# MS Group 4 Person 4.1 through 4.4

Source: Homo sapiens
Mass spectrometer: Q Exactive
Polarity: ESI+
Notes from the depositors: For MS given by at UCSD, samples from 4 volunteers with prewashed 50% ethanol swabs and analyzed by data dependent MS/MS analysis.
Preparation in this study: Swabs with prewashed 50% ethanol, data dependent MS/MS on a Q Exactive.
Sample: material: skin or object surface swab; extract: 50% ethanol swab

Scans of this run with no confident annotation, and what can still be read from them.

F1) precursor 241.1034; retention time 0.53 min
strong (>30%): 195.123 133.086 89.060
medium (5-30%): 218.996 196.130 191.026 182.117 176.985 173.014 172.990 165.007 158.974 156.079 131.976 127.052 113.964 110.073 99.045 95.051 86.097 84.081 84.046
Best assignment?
Low-mass fragments fit 133.086 C6H13O3+, 99.045 C5H7O2+, 89.060 C4H9O2+. Possible markers: 133.086 (polyethylene glycol unit), 89.060 (polyethylene glycol unit).

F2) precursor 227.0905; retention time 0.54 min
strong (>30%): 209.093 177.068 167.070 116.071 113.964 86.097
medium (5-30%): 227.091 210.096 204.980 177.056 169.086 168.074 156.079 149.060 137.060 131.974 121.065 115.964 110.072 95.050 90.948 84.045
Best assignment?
Mass differences fit C2H4O2 to 167.070. Low-mass fragments fit 121.065 C8H9O+, 116.071 C5H10NO2+, 95.050 C6H7O+, 84.045 C4H6NO+.

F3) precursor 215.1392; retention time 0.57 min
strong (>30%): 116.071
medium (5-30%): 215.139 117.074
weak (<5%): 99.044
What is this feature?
Assigned ions: 116.071 C5H10NO2+, 99.044 C5H7O2+. Ion formula probably C10H19N2O3+. (p = 0.65)

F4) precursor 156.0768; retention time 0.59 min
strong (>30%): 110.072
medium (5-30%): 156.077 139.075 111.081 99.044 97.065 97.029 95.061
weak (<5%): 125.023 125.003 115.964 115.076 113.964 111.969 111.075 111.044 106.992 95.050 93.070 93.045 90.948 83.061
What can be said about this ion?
Mass differences fit CH2O2 to 110.072. Fragment formulas: 110.072 C5H8N3+, 99.044 C5H7O2+, 97.029 C5H5O2+, 95.061 C5H7N2+. [M+H]+ of C6H9N3O2, probably histidine, NC(Cc1c[nH]cn1)C(=O)O. Likely class: Carboxylic acids and derivatives. (p = 0.77).
Ranked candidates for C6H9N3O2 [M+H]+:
  histidine, NC(Cc1c[nH]cn1)C(=O)O, p=77%
  2-(2-amino-1H-imidazol-5-yl)propanoic acid, CC(C(=O)O)c1cnc(N)[nH]1, p=4%
  not listed, p=19%

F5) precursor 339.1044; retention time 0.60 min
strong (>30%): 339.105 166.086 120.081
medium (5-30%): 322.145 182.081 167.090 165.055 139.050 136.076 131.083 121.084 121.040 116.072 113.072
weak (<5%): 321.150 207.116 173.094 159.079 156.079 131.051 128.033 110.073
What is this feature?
Low-mass fragments fit 139.050 C6H7N2O2+, 136.076 C8H10NO+, 120.081 C8H10N+. Possible markers: 136.076 (tyrosine immonium), 120.081 (phenylalanine immonium).

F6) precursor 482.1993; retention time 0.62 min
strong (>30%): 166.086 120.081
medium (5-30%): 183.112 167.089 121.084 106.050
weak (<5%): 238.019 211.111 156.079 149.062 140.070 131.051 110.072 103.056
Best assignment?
Low-mass fragments fit 120.081 C8H10N+, 106.050 C3H8NO3+. Possible markers: 120.081 (phenylalanine immonium).

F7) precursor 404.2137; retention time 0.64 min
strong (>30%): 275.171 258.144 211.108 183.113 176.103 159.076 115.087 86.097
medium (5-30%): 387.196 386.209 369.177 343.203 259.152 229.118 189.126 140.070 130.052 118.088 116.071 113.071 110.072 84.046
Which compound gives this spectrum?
Mass differences fit H2O + NH3 to 369.177, C5H7NO3 to 275.171. Tentatively CC(C)C(NC(=O)C(N)CCC(=O)O)C(=O)NC(CCCNC(N)=O)C(=O)O or a related isomer (C16H29N5O7, [M+H]+). (p = 0.64).
Ranked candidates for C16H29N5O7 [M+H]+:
  CC(C)C(NC(=O)C(N)CCC(=O)O)C(=O)NC(CCCNC(N)=O)C(=O)O, p=64%
  not listed, p=36%

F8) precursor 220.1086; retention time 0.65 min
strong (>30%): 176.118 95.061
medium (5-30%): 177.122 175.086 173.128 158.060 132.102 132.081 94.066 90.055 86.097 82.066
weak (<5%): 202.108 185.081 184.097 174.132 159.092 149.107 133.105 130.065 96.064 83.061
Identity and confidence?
Mass differences fit CO2 to 176.118, CH3NO to 175.086. C11H14N3O2+; most likely C11H13N3O2 as [M+H]+. No structure assigned. (p = 0.78)

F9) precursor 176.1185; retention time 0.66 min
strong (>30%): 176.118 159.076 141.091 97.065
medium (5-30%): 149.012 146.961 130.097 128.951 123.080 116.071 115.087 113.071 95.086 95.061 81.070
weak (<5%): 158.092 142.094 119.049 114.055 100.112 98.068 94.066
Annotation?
Ion formula probably C10H14N3+. May be an in-source fragment. Some main peaks are unassigned, so the spectrum may be mixed.

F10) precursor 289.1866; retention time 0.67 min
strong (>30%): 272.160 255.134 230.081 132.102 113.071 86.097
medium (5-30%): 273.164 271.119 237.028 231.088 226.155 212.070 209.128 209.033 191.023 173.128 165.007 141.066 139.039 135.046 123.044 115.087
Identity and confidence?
Mass differences fit NH3 to 272.160. Ion formula probably C12H25N4O4+. (p = 0.51)

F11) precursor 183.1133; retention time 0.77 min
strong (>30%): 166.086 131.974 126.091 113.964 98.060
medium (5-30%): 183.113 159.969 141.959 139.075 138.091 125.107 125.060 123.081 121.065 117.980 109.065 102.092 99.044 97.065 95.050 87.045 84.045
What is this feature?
Mass differences fit NH3 to 166.086, CH3NO to 138.091. Low-mass fragments fit 138.091 C8H12NO+, 126.091 C7H12NO+, 125.060 C7H9O2+, 102.092 C5H12NO+, 98.060 C5H8NO+, 95.050 C6H7O+, 87.045 C4H7O2+, 84.045 C4H6NO+. Possible markers: 84.045 (glutamate or glutamine fragment).

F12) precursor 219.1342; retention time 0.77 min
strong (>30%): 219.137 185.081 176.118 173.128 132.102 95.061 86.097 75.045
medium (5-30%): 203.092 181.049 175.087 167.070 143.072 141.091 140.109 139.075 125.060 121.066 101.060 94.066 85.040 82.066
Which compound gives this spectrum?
Mass differences fit CH2O2 to 173.128. Low-mass fragments fit 141.091 C8H13O2+, 132.102 C6H14NO2+, 125.060 C7H9O2+, 101.060 C5H9O2+, 86.097 C5H12N+, 85.040 C3H5N2O+, 82.066 C5H8N+, 75.045 C3H7O2+. Possible markers: 86.097 (leucine or isoleucine immonium).

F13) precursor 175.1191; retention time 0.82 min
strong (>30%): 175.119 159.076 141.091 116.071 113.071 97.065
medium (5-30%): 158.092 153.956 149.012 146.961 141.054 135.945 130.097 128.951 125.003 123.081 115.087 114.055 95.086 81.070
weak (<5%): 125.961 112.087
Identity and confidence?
Mass differences fit NH3 to 158.092, CH3NO to 130.097. C6H15N4O2+; most likely C6H14N4O2 as [M+H]+. No structure assigned.

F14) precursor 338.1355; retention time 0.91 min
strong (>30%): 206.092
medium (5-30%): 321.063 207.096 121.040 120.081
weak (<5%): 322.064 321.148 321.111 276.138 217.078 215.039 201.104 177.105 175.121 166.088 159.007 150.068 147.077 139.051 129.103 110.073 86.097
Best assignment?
Mass differences fit C5H8O4 to 206.092. Low-mass fragments fit 120.081 C8H10N+.

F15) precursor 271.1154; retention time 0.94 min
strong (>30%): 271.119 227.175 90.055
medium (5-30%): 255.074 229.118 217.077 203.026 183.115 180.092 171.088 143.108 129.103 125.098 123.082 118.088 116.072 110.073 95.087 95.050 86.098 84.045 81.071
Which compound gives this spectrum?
Low-mass fragments fit 171.088 C6H11N4O2+, 95.050 C6H7O+, 90.055 C3H8NO2+, 84.045 C4H6NO+. Possible markers: 84.045 (glutamate or glutamine fragment).

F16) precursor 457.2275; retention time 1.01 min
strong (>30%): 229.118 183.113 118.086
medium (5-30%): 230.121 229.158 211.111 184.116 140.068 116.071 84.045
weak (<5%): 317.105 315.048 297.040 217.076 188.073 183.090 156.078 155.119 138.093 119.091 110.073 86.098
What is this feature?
Assigned ions: 229.118 C10H17N2O4+, 183.113 C9H15N2O2+. Ion formula probably C20H33N4O8+. Likely class: Carboxylic acids and derivatives. (p = 0.79)

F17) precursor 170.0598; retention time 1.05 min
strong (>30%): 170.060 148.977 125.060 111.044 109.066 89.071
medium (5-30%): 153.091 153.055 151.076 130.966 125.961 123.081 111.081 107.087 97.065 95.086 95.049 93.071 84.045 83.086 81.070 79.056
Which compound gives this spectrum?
Ion formula C11H8NO+; adduct and structure open. Another ion of the same compound would help confirm this. Some main peaks are unassigned, so the spectrum may be mixed.

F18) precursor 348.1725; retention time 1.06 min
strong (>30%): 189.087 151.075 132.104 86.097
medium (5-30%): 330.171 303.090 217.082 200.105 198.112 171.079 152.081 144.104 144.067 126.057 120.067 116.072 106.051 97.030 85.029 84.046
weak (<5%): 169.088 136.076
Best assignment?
Low-mass fragments fit 86.097 C5H12N+, 85.029 C4H5O2+. Possible markers: 86.097 (leucine or isoleucine immonium).

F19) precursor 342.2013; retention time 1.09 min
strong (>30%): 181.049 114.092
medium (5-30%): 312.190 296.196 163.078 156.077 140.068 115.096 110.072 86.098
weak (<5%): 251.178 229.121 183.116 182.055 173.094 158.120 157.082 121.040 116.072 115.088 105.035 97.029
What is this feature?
Mass differences fit CH2O2 to 296.196. Low-mass fragments fit 156.077 C6H10N3O2+, 114.092 C6H12NO+.

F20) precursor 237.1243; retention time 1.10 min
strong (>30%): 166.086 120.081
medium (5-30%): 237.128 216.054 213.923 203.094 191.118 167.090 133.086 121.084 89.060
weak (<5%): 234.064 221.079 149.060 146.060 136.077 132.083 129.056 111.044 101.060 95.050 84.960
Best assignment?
C12H17N2O3+; most likely C12H16N2O3 as [M+H]+. No structure assigned. This scan alone may not settle the call. (p = 0.88).
Ranked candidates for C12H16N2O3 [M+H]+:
  2-[[2-(methylamino)acetyl]amino]-3-phenylpropanoic acid, CNCC(=O)NC(Cc1ccccc1)C(=O)O (in silico), p=16%
  beta-Ala-Phe, NCCC(=O)NC(Cc1ccccc1)C(=O)O, p=3%
  not listed, p=81%

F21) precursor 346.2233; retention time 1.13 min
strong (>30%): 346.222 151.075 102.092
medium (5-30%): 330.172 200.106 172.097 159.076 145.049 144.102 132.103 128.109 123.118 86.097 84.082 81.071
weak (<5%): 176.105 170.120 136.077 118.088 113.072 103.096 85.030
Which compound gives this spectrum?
C17H32NO6+; most likely C17H31NO6 as [M+H]+. No structure assigned. This scan alone may not settle the call. (p = 0.87).
Ranked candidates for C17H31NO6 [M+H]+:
  CC1(C)CC(OC(=O)CCC(=O)OCCO)CC(C)(C)N1CCO (in silico), p=13%
  CC1(C)CC(OCCOC(=O)CCC(=O)O)CC(C)(C)N1CCO (in silico), p=4%
  not listed, p=83%

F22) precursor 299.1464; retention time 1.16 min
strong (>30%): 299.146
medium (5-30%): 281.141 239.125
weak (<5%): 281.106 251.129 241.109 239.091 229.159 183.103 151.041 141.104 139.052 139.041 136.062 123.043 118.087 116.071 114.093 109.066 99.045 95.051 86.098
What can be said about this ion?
Mass differences fit C2H4O2 to 239.125. Low-mass fragments fit 136.062 C5H6N5+, 116.071 C5H10NO2+. Possible markers: 136.062 (protonated adenine).
